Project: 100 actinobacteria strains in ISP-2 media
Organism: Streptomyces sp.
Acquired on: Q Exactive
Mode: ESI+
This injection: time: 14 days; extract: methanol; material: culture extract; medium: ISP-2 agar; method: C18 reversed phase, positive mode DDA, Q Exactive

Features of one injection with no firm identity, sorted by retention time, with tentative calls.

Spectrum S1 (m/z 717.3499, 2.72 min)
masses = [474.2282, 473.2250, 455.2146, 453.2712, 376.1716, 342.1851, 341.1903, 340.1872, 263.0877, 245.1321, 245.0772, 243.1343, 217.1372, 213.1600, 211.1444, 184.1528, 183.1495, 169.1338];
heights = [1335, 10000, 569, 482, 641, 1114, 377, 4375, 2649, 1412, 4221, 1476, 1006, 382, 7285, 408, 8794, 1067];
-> By mass alone: 169.1338 C9H17N2O+. Candidate ion formulas, none certain: C39H49N4O9+ (92% of fragment height).

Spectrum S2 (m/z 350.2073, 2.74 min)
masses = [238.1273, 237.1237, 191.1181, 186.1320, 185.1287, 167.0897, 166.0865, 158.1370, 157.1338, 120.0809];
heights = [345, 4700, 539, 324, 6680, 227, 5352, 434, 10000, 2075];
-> [M+H]+ of C18H27N3O4; a weak lead is Ala-Leu-Phe, CC(C)CC(NC(=O)C(C)N)C(=O)NC(Cc1ccccc1)C(=O)O or something close to it. Likely class: Polypeptides. (p = 0.51).
Peak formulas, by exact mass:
  120.0809 = C8H10N+
  157.1338 = C8H17N2O+
  166.0865 = C9H12NO2+
  185.1287 = C9H17N2O2+
  191.1181 = C11H15N2O+
  237.1237 = C12H17N2O3+

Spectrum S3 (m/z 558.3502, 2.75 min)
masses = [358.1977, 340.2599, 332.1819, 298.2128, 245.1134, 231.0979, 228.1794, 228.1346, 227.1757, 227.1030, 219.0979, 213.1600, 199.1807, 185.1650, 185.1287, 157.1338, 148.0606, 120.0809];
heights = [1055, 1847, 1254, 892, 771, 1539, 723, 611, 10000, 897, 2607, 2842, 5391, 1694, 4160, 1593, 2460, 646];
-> Ion formula probably C26H48N5O8+. (p = 0.81).
Peak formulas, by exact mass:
  120.0809 = C8H10N+
  148.0606 = C5H10NO4+
  157.1338 = C8H17N2O+
  185.1287 = C9H17N2O2+
  185.1650 = C10H21N2O+
  199.1807 = C11H23N2O+
  213.1600 = C11H21N2O2+
  219.0979 = C8H15N2O5+
  227.1030 = C10H15N2O4+
  227.1757 = C12H23N2O2+
  228.1346 = C10H18N3O3+
  231.0979 = C9H15N2O5+
  245.1134 = C10H17N2O5+
  298.2128 = C15H28N3O3+
  332.1819 = C14H26N3O6+
  340.2599 = C18H34N3O3+
  358.1977 = C16H28N3O6+
Chance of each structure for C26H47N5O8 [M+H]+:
  CCC(C)C(N)C(=O)NC(C(=O)NC(CC(C)C)C(=O)NC(CCC(=O)O)C(=O)NC(C)C(=O)O)C(C)CC: 0.13
  none of these: 0.87

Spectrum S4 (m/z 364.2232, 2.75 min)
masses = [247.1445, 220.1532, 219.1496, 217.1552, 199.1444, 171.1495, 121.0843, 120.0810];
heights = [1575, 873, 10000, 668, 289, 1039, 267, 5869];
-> [M+H]+ of C19H29N3O4; a weak lead is Val-Phe-Val, CC(C)C(N)C(=O)NC(Cc1ccccc1)C(=O)NC(C(=O)O)C(C)C or something close to it. (p = 0.52).
Peak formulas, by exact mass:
  120.0810 = C8H10N+
  171.1495 = C9H19N2O+
  217.1552 = C10H21N2O3+
  219.1496 = C13H19N2O+
  247.1445 = C14H19N2O2+
Chance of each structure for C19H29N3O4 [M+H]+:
  Phe-Val-Val, CC(C)C(NC(=O)C(NC(=O)C(N)Cc1ccccc1)C(C)C)C(=O)O: 0.23
  Val-Phe-Val, CC(C)C(N)C(=O)NC(Cc1ccccc1)C(=O)NC(C(=O)O)C(C)C: 0.07
  none of these: 0.70

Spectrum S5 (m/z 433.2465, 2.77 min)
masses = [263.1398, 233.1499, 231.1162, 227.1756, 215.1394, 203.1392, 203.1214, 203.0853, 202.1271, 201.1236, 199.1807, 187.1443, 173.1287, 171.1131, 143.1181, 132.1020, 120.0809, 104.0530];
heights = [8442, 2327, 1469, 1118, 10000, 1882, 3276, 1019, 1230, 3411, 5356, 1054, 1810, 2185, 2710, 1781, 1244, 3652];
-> Ion formula probably C22H33N4O5+. Possibly formed in the source. (p = 0.77).
Peak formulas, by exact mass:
  120.0809 = C8H10N+
  132.1020 = C6H14NO2+
  143.1181 = C7H15N2O+
  171.1131 = C8H15N2O2+
  173.1287 = C8H17N2O2+
  187.1443 = C9H19N2O2+
  199.1807 = C11H23N2O+
  201.1236 = C9H17N2O3+
  203.0853 = C16H11+
  203.1392 = C9H19N2O3+
  215.1394 = C10H19N2O3+
  227.1756 = C12H23N2O2+
  231.1162 = C18H15+
  233.1499 = C10H21N2O4+
  263.1398 = C14H19N2O3+

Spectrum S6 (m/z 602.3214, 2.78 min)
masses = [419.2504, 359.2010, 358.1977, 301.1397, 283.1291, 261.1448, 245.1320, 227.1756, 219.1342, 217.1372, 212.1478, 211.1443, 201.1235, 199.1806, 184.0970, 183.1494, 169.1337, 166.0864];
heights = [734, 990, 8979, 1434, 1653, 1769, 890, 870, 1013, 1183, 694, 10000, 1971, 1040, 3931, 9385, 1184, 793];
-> By mass alone: 169.1337 C9H17N2O+. Candidate ion formulas, none certain: C27H48N5O8S+ (97% of fragment height).

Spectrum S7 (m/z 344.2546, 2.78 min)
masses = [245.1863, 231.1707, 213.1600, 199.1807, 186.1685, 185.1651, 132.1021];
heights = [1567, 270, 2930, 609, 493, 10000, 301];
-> [M+H]+ of C17H33N3O4; a weak lead is Ile-Val-Leu, CCC(C)C(N)C(=O)NC(C(=O)NC(CC(C)C)C(=O)O)C(C)C or something close to it. Likely class: Polypeptides. (p = 0.50).
Peak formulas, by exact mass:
  185.1651 = C10H21N2O+
  199.1807 = C11H23N2O+
  213.1600 = C11H21N2O2+
  245.1863 = C12H25N2O3+

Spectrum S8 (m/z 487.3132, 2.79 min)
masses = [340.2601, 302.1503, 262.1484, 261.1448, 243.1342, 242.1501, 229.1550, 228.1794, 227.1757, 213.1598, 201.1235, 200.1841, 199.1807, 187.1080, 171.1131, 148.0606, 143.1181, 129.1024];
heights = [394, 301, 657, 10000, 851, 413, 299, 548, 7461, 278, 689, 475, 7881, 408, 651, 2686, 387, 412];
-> Likely formula C23H42N4O7 ([M+H]+, ion C23H43N4O7+). (p = 0.81).
Peak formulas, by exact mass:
  129.1024 = C6H13N2O+
  148.0606 = C5H10NO4+
  171.1131 = C8H15N2O2+
  187.1080 = C8H15N2O3+
  199.1807 = C11H23N2O+
  201.1235 = C9H17N2O3+
  227.1757 = C12H23N2O2+
  242.1501 = C11H20N3O3+
  243.1342 = C11H19N2O4+
  261.1448 = C11H21N2O5+

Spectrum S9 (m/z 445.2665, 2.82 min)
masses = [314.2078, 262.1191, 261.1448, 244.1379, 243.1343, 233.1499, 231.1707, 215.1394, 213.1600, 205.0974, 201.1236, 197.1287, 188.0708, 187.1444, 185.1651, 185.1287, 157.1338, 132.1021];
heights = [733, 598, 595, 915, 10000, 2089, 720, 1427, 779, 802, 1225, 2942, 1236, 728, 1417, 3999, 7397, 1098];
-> Likely formula C20H36N4O7 ([M+H]+, ion C20H37N4O7+). (p = 0.86).
Peak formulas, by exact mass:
  132.1021 = C6H14NO2+
  157.1338 = C8H17N2O+
  185.1287 = C9H17N2O2+
  185.1651 = C10H21N2O+
  187.1444 = C9H19N2O2+
  188.0708 = C11H10NO2+
  197.1287 = C10H17N2O2+
  201.1236 = C9H17N2O3+
  205.0974 = C11H13N2O2+
  213.1600 = C11H21N2O2+
  215.1394 = C10H19N2O3+
  231.1707 = C11H23N2O3+
  233.1499 = C10H21N2O4+
  243.1343 = C11H19N2O4+
  261.1448 = C11H21N2O5+
  314.2078 = C15H28N3O4+

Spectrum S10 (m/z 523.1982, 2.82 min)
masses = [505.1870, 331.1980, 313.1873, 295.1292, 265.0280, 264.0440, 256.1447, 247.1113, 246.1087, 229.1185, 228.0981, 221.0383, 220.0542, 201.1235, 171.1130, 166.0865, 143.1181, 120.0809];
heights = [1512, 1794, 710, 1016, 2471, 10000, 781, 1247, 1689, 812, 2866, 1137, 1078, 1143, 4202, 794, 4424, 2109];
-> Losses from the precursor: H2O to 505.1870. By mass alone: 171.1130 C8H15N2O2+, 166.0865 C9H12NO2+, 143.1181 C7H15N2O+, 120.0809 C8H10N+. Possible markers: 120.0809 (phenylalanine immonium). Candidate ion formulas, none certain: C22H31N6O7S+ (100% of fragment height).

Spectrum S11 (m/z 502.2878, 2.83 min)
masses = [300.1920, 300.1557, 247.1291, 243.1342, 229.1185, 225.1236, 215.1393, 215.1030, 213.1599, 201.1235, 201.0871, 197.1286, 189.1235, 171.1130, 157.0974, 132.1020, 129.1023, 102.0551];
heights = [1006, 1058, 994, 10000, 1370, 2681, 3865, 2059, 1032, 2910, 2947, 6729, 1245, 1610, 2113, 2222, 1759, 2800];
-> Ion formula probably C22H40N5O8+. (p = 0.86).
Peak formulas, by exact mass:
  102.0551 = C4H8NO2+
  129.1023 = C6H13N2O+
  132.1020 = C6H14NO2+
  157.0974 = C7H13N2O2+
  171.1130 = C8H15N2O2+
  189.1235 = C8H17N2O3+
  197.1286 = C10H17N2O2+
  201.0871 = C8H13N2O4+
  201.1235 = C9H17N2O3+
  213.1599 = C11H21N2O2+
  215.1030 = C9H15N2O4+
  215.1393 = C10H19N2O3+
  225.1236 = C11H17N2O3+
  229.1185 = C10H17N2O4+
  243.1342 = C11H19N2O4+
  247.1291 = C10H19N2O5+
  300.1557 = C13H22N3O5+
  300.1920 = C14H26N3O4+

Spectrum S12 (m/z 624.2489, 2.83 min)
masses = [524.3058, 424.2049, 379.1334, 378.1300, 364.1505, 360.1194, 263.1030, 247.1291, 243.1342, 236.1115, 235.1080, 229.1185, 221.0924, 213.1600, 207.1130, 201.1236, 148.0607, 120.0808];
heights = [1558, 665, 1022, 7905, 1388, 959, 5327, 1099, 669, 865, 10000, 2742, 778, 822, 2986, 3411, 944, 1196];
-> By mass alone: 148.0607 C5H10NO4+, 120.0808 C8H10N+.

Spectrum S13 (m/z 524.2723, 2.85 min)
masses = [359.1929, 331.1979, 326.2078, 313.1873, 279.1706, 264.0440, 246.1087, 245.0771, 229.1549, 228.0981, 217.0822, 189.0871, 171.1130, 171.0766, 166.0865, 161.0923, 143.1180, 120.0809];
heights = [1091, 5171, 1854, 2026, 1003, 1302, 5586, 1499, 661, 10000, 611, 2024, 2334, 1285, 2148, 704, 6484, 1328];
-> By mass alone: 171.1130 C8H15N2O2+, 171.0766 C7H11N2O3+, 161.0923 C6H13N2O3+, 143.1180 C7H15N2O+, 120.0809 C8H10N+. Candidate ion formulas, none certain: C24H38N5O8+ (100% of fragment height).

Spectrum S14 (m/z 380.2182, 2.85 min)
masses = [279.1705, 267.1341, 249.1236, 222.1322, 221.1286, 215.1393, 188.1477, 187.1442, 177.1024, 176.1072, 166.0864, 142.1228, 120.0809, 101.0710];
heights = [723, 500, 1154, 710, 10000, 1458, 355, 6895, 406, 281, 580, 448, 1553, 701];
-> Likely formula C19H29N3O5 ([M+H]+, ion C19H30N3O5+). Likely class: Polypeptides. (p = 0.97).
Peak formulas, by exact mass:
  101.0710 = C4H9N2O+
  120.0809 = C8H10N+
  142.1228 = C8H16NO+
  166.0864 = C9H12NO2+
  177.1024 = C10H13N2O+
  187.1442 = C9H19N2O2+
  215.1393 = C10H19N2O3+
  221.1286 = C12H17N2O2+
  249.1236 = C13H17N2O3+
  267.1341 = C13H19N2O4+
  279.1705 = C15H23N2O3+
Chance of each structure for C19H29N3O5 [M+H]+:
  Thr-Phe-Ile, CCC(C)C(NC(=O)C(Cc1ccccc1)NC(=O)C(N)C(C)O)C(=O)O: 0.16
  Thr-Phe-Leu, CC(C)CC(NC(=O)C(Cc1ccccc1)NC(=O)C(N)C(C)O)C(=O)O: 0.05
  none of these: 0.79

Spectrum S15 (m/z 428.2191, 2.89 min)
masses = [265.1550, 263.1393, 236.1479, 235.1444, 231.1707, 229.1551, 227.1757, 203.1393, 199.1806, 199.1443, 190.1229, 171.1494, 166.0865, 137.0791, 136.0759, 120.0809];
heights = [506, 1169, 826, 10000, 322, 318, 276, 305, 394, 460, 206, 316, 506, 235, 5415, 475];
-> [M+H]+ of C23H29N3O5; a weak lead is Tyr-Val-Phe, CC(C)C(NC(=O)C(N)Cc1ccc(O)cc1)C(=O)NC(Cc1ccccc1)C(=O)O or something close to it. Likely class: Carboxylic acids and derivatives. (p = 0.67).
Peak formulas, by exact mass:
  120.0809 = C8H10N+
  136.0759 = C8H10NO+
  166.0865 = C9H12NO2+
  199.1443 = C10H19N2O2+
  235.1444 = C13H19N2O2+
  263.1393 = C14H19N2O3+
  265.1550 = C14H21N2O3+
Chance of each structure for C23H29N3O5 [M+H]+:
  Tyr-Val-Phe, CC(C)C(NC(=O)C(N)Cc1ccc(O)cc1)C(=O)NC(Cc1ccccc1)C(=O)O: 0.67
  none of these: 0.33
